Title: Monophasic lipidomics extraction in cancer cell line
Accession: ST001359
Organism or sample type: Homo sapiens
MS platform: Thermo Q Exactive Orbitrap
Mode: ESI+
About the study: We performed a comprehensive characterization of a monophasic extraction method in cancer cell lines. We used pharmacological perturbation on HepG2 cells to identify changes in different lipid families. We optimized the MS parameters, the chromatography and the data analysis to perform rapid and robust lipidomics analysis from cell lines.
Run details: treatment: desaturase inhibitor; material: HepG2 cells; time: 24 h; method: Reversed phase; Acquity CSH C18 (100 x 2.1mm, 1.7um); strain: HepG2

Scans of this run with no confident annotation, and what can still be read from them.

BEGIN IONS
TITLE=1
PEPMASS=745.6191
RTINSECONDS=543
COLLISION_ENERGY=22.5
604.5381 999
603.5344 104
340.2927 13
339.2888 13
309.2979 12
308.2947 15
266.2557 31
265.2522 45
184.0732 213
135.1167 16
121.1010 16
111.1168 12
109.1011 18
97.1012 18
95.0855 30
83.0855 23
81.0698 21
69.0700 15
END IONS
Tentative composition C42H86N2O6P+. The spectrum may be mixed.

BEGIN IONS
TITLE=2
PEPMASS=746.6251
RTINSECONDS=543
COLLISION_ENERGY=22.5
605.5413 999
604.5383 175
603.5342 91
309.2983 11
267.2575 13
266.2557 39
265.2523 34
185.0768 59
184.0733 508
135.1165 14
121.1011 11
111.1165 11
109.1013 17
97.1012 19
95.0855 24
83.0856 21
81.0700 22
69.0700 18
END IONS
Likely the lipid SM 37:1;O2 (C42H85N2O6P, [M+H]+). What was isolated is the M+1 isotope of that ion. The spectrum may be mixed.

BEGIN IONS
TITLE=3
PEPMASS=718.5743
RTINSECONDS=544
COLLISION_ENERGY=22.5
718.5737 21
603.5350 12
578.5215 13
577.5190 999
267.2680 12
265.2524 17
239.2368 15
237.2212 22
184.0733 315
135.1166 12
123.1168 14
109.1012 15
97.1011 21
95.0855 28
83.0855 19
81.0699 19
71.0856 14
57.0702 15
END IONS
Ranked ion formulas (unconfirmed): C40H81NO7P+ (score 0.87, explains 100%). The first would be C40H80NO7P as [M+H]+. Assuming C40H81NO7P+: main product ions: 577.5190 C37H69O4+, 184.0733 C5H15NO4P+. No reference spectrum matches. The spectrum may be mixed.

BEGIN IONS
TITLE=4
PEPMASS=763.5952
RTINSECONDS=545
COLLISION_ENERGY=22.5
763.5956 98 C41H84N2O8P+ (precursor)
578.5217 11
501.0678 12
187.0805 10
186.0779 211
185.0769 325
184.0733 999 C5H15NO4P+
102.1279 114 C6H16N+
86.0966 14
END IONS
Tentative composition C41H84N2O8P+.

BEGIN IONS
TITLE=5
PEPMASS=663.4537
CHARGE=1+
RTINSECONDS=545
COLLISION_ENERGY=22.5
663.4534 197 C42H64O4P+ (precursor)
607.3912 739 C38H56O4P+ loss of C4H8
551.3287 999 C34H48O4P+
495.2658 835 C30H40O4P+
439.2032 81 C26H32O4P+
57.0704 13
55.0299 38
55.0270 10
END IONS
Likely Tris(2,4-di-tert-butylphenyl)phosphate, CC(C)(C)c1ccc(OP(=O)(Oc2ccc(C(C)(C)C)cc2C(C)(C)C)Oc2ccc(C(C)(C)C)cc2C(C)(C)C)c(C(C)(C)C)c1 (C42H63O4P, [M+H]+).
Structure candidates for C42H63O4P [M+H]+, most likely first: Tris(2,4-di-tert-butylphenyl)phosphate, CC(C)(C)c1ccc(OP(=O)(Oc2ccc(C(C)(C)C)cc2C(C)(C)C)Oc2ccc(C(C)(C)C)cc2C(C)(C)C)c(C(C)(C)C)c1 0.80 | tris(3,5-ditert-butylphenyl) phosphate, CC(C)(C)c1cc(OP(=O)(Oc2cc(C(C)(C)C)cc(C(C)(C)C)c2)Oc2cc(C(C)(C)C)cc(C(C)(C)C)c2)cc(C(C)(C)C)c1 0.04 | not listed 0.16

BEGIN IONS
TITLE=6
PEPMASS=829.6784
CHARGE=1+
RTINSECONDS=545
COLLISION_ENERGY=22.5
184.0734 999 C5H15NO4P+
86.0962 11
END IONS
Tentative composition C47H94N2O7P+.

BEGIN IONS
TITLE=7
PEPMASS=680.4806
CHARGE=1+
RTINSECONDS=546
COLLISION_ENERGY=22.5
663.4536 727 C42H64O4P+ loss of NH3
607.4715 14
607.3910 999 C38H56O4P+ loss of C4H11N
565.5191 65
551.3289 795 C34H48O4P+
495.2658 337 C30H40O4P+
55.0296 10
END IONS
Likely Tris(2,4-di-tert-butylphenyl)phosphate, CC(C)(C)c1ccc(OP(=O)(Oc2ccc(C(C)(C)C)cc2C(C)(C)C)Oc2ccc(C(C)(C)C)cc2C(C)(C)C)c(C(C)(C)C)c1 (C42H63O4P, [M+NH4]+).
Structure candidates for C42H63O4P [M+NH4]+, most likely first: Tris(2,4-di-tert-butylphenyl)phosphate, CC(C)(C)c1ccc(OP(=O)(Oc2ccc(C(C)(C)C)cc2C(C)(C)C)Oc2ccc(C(C)(C)C)cc2C(C)(C)C)c(C(C)(C)C)c1 0.72 | tris(3,5-ditert-butylphenyl) phosphate, CC(C)(C)c1cc(OP(=O)(Oc2cc(C(C)(C)C)cc(C(C)(C)C)c2)Oc2cc(C(C)(C)C)cc(C(C)(C)C)c2)cc(C(C)(C)C)c1 0.04 | not listed 0.24

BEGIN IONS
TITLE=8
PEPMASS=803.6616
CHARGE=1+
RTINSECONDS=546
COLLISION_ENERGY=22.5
762.0825 11
499.3144 11
465.2161 10
453.7319 12
186.0788 13
185.0780 34
184.0981 11
184.0733 999 C5H15NO4P+
END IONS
Tentative composition C45H92N2O7P+.

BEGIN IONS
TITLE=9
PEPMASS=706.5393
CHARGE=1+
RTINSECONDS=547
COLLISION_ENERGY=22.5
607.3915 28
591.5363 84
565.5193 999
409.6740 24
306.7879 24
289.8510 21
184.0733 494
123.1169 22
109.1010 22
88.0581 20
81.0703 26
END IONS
Precursor loses C2H8NO4P to 565.5193. Ranked ion formulas (unconfirmed): C38H77NO8P+ (score 0.75, explains 76%); C45H72NO5+ (score 0.20, explains 76%). The first would be C38H76NO8P as [M+H]+. Assuming C38H77NO8P+: fragment formulas: 565.5193 C36H69O4+, 184.0733 C5H15NO4P+. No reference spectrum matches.

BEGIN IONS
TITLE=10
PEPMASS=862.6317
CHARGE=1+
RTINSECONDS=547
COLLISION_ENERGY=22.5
862.6318 54 C50H89NO8P+ (precursor)
184.0733 999 C5H15NO4P+
91.2366 12
86.0964 19
END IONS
C50H89NO8P+; most likely C50H88NO8P as [M+H]+. No structure assigned.

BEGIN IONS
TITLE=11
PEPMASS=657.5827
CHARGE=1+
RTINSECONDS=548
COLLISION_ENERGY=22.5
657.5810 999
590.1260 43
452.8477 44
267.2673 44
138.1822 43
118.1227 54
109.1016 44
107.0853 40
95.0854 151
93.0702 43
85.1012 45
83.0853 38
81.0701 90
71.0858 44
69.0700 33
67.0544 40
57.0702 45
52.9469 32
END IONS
By mass alone: 118.1227 C6H16NO+, 109.1016 C8H13+, 107.0853 C8H11+, 95.0854 C7H11+, 93.0702 C7H9+, 85.1012 C6H13+, 83.0853 C6H11+, 81.0701 C6H9+, 71.0858 C5H11+, 69.0700 C5H9+, 67.0544 C5H7+, 57.0702 C4H9+. Formula: undetermined. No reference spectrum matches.

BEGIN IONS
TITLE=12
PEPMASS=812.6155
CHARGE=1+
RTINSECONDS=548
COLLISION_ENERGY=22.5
812.6163 58 C46H87NO8P+ (precursor)
184.0733 999 C5H15NO4P+
86.0964 15
END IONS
C46H87NO8P+; most likely C46H86NO8P as [M+H]+. No structure assigned.

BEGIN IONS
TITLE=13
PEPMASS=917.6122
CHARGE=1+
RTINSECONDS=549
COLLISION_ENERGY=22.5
863.2521 24
797.5825 35
772.5913 21
760.1612 24
738.5169 28
657.5815 999 C43H77O4+
657.4728 41 C33H70O10P+
460.7829 20
205.1961 25
184.0736 85
172.1877 20
95.0852 26
81.0699 17
80.9926 20
73.0650 40
END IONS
C49H90O13P+; most likely C49H89O13P as [M+H]+. No structure assigned. Likely class: Glycerophospholipids.

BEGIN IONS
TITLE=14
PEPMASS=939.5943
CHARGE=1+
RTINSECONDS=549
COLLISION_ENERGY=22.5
939.5892 263 C49H89NaO13P+ (precursor)
679.5630 192
657.5779 150
283.0190 999 C6H13NaO9P+
147.9606 18
END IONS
Tentatively the lipid PI 40:3 (C49H89O13P, [M+Na]+).

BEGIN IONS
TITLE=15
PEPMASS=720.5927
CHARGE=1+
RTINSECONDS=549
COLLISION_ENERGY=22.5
720.5899 323 C40H83NO7P+ (precursor)
625.3108 15
588.5060 15
579.5257 999
578.5225 145
577.5230 94
513.5235 14
343.3114 19
342.3093 51
341.3040 23
237.2198 15
184.0733 859 C5H15NO4P+
121.1013 18
111.1402 14
104.1073 18
97.1012 17
95.0854 27
88.1122 55 C5H14N+
END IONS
C40H83NO7P+; most likely C40H82NO7P as [M+H]+. No structure assigned. The spectrum may be mixed.

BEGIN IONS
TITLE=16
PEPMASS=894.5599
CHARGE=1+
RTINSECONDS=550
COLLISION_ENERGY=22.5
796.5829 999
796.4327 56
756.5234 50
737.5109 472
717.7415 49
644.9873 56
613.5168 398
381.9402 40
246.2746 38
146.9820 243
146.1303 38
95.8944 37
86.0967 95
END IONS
Precursor loses H3PO4 to 796.5829. By mass alone: 86.0967 C5H12N+. Formula: undetermined. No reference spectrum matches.

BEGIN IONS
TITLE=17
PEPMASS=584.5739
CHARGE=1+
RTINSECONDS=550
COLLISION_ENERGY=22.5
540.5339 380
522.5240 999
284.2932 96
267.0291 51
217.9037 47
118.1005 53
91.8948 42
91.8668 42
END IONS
Reads as inorganic or metal-containing ion.

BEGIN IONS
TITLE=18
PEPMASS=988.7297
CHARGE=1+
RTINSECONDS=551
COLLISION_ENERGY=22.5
970.7139 66 C54H100NO13+ loss of H2O
851.7185 36
746.4294 36
646.6134 641 C42H80NO3+
630.6197 51 C42H80NO2+
628.6029 832 C42H78NO2+
616.6053 235 C41H78NO2+
600.0999 34
528.3076 33
408.2366 35
299.8805 37
282.2790 67 C18H36NO+
264.2682 999 C18H34N+
252.2684 162 C17H34N+
182.9928 45
END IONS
Tentatively the lipid Hex2Cer 42:2;O3 (C54H101NO14, [M+H]+).

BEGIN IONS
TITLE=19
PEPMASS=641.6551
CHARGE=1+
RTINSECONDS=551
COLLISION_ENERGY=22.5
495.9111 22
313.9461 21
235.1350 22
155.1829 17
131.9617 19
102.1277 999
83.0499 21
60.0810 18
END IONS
By mass alone: 102.1277 C6H16N+. Ranked ion formulas (unconfirmed): C40H85N2O3+ (score 0.84, explains 72%). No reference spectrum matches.

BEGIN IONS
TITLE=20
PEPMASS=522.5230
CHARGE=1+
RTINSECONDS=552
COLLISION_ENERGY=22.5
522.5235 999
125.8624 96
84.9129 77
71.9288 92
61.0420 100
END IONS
Reads as inorganic or metal-containing ion.

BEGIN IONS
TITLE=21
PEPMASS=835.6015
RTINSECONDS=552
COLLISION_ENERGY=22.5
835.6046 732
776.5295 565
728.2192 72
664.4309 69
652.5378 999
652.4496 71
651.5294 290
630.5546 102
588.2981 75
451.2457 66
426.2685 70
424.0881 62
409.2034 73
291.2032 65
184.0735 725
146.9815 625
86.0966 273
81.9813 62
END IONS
Precursor loses C3H9N to 776.5295. By mass alone: 86.0966 C5H12N+. Formula: undetermined. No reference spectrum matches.

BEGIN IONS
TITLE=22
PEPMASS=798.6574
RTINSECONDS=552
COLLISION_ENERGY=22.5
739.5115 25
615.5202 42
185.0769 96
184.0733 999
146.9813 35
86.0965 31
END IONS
[M+H]+ of SM 41:3;O2, C46H89N2O6P. What was isolated is the M+1 isotope of that ion.

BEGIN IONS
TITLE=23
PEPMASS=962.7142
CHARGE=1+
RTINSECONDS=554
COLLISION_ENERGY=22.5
926.9976 61
620.5952 834 C40H78NO3+
604.6017 74 C40H78NO2+
602.5865 974 C40H76NO2+
590.5865 371 C39H76NO2+
356.3511 53 C22H46NO2+
282.2797 221 C18H36NO+
264.2684 999 C18H34N+
257.2191 51
252.2690 123 C17H34N+
122.9599 51
119.9755 50
END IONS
Likely the lipid Hex2Cer 40:1;O3 (C52H99NO14, [M+H]+).

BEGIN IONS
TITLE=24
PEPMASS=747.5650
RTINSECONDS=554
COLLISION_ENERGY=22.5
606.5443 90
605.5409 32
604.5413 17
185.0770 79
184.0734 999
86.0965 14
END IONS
Ranked ion formulas (unconfirmed): C40H80N2O8P+ (score 0.51, explains 100%). The first would be C40H79N2O8P as [M+H]+. Assuming C40H80N2O8P+: main product ions: 606.5443 C38H72NO4+, 184.0734 C5H15NO4P+. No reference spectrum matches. The spectrum may be mixed.

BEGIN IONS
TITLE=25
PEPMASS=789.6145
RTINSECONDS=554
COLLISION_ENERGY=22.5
789.6262 44
186.0774 76
185.0770 200
184.0733 999 C5H15NO4P+
END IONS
Tentative composition C43H86N2O8P+. This ion alone may not settle the call.
